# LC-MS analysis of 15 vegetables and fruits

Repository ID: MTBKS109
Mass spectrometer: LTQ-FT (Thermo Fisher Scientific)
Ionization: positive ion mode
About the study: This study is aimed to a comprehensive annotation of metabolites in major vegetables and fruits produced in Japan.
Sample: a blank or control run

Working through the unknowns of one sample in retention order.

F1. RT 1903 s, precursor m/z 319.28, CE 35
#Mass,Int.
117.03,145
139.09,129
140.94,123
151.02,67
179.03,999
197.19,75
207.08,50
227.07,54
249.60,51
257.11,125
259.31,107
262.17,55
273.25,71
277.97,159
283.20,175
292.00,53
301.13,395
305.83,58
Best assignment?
Best ion formula, uncertain: C18H39O4+. The call may need more than this one scan.

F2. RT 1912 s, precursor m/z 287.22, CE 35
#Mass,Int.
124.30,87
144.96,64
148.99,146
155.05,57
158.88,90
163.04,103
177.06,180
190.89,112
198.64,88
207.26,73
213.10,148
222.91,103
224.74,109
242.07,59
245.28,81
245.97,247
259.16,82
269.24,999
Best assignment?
Best ion formula, uncertain: C16H31O4+. The call may need more than this one scan.

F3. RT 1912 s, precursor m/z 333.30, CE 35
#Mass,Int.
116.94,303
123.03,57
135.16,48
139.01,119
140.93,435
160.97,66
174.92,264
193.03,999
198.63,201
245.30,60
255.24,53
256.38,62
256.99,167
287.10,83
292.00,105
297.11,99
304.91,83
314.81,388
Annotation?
Best ion formula, uncertain: C19H41O4+. The call may need more than this one scan.

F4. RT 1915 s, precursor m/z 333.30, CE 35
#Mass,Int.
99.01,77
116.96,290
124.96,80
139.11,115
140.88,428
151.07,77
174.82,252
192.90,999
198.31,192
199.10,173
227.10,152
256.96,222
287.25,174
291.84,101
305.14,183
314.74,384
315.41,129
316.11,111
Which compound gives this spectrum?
Best ion formula, uncertain: C19H41O4+. The call may need more than this one scan.

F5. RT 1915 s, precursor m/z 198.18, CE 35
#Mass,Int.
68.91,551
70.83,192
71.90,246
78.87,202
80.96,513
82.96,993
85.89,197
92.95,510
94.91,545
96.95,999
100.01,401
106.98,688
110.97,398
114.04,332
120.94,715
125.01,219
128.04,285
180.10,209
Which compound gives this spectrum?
Best ion formula, uncertain: C12H24NO+. The call may need more than this one scan.

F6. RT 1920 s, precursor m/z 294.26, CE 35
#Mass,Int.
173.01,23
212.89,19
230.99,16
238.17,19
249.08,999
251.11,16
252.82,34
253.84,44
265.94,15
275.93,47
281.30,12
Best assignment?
Best ion formula, uncertain: C15H36NO4+. The call may need more than this one scan.

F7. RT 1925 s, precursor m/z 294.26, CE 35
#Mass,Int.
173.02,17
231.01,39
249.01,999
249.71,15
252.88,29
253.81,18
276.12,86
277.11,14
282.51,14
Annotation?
Best ion formula, uncertain: C15H36NO4+. The call may need more than this one scan.

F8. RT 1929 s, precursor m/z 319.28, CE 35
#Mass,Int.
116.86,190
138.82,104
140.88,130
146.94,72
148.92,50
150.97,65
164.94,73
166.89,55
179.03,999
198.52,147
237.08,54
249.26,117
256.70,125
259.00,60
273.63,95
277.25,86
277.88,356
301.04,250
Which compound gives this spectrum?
Best ion formula, uncertain: C18H39O4+. The call may need more than this one scan.

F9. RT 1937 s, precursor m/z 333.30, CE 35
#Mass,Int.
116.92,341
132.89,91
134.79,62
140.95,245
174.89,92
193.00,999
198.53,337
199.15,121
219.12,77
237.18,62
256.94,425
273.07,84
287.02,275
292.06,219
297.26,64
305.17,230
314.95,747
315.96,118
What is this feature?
Best ion formula, uncertain: C19H41O4+. The call may need more than this one scan.

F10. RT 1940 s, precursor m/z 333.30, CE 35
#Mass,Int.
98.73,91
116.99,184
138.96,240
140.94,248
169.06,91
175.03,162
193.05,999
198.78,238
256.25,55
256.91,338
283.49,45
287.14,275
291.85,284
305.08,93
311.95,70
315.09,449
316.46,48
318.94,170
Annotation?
Best ion formula, uncertain: C19H41O4+. The call may need more than this one scan.

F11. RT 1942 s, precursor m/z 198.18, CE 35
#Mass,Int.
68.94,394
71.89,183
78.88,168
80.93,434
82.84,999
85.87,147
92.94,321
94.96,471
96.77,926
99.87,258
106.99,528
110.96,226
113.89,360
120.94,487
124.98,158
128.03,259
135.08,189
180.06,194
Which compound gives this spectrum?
Best ion formula, uncertain: C12H24NO+. The call may need more than this one scan. The spectrum may be mixed.

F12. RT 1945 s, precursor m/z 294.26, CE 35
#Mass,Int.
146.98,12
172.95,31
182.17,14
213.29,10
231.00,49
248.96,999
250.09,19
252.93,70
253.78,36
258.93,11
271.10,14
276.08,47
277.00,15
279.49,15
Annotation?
Best ion formula, uncertain: C15H36NO4+. The call may need more than this one scan.

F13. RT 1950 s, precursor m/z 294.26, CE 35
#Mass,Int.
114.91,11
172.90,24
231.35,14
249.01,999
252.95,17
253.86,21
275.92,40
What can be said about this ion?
Best ion formula, uncertain: C15H36NO4+. The call may need more than this one scan.

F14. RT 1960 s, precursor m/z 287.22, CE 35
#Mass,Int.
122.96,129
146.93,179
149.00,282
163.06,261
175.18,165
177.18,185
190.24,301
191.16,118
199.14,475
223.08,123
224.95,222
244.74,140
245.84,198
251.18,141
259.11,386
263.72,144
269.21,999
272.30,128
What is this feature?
Best ion formula, uncertain: C16H31O4+. The call may need more than this one scan.

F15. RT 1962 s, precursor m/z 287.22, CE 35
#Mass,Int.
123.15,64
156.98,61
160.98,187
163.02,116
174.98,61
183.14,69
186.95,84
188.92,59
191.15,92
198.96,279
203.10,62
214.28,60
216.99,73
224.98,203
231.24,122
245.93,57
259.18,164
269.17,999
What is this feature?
Best ion formula, uncertain: C16H31O4+. The call may need more than this one scan.

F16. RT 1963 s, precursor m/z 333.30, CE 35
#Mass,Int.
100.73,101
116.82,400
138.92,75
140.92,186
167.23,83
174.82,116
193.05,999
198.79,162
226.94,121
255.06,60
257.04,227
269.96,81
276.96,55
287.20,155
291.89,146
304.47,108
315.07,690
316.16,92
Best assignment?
Best ion formula, uncertain: C19H41O4+. The call may need more than this one scan.

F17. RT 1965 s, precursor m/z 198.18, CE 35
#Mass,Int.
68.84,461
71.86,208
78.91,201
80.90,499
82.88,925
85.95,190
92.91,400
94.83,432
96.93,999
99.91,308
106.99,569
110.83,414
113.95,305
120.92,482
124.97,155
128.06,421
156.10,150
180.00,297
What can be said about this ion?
Best ion formula, uncertain: C12H24NO+. The call may need more than this one scan. The spectrum may be mixed.

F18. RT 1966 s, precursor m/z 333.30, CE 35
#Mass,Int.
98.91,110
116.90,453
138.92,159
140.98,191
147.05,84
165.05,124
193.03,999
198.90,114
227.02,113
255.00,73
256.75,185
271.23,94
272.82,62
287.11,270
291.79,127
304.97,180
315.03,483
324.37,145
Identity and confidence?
Best ion formula, uncertain: C19H41O4+. The call may need more than this one scan.

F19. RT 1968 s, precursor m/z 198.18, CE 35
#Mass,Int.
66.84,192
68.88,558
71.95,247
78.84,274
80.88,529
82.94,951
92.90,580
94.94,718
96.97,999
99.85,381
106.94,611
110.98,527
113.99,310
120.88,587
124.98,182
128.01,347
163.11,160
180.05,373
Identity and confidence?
Best ion formula, uncertain: C12H24NO+. The call may need more than this one scan. The spectrum may be mixed.

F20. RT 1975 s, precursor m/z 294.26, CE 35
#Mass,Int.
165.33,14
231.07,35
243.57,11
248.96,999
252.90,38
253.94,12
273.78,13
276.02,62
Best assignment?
Best ion formula, uncertain: C15H36NO4+. The call may need more than this one scan.

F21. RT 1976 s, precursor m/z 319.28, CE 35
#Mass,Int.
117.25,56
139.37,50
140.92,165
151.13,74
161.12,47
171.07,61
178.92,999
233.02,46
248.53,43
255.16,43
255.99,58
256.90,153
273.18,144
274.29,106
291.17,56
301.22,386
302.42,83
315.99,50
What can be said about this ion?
Best ion formula, uncertain: C18H39O4+. The call may need more than this one scan.

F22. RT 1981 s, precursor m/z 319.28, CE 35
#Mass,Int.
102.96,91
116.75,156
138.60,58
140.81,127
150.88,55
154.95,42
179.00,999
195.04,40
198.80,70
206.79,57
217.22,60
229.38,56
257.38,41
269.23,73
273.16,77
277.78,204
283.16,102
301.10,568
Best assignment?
Best ion formula, uncertain: C18H39O4+. The call may need more than this one scan.

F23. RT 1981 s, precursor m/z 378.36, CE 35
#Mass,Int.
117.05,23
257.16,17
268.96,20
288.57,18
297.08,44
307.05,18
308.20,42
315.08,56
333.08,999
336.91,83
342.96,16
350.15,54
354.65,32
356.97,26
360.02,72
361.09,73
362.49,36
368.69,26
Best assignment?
Best ion formula, uncertain: C21H48NO4+. The call may need more than this one scan.

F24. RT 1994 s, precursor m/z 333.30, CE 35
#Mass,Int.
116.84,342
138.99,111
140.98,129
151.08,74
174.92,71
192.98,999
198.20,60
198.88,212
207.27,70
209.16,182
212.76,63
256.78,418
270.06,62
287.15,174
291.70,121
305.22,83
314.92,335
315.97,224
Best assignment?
Best ion formula, uncertain: C19H41O4+. The call may need more than this one scan.

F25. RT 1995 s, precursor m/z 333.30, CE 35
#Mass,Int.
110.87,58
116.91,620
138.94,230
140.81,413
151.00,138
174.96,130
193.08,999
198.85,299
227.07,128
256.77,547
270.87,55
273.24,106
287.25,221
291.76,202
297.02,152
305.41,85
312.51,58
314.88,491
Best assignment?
Best ion formula, uncertain: C19H41O4+. The call may need more than this one scan.
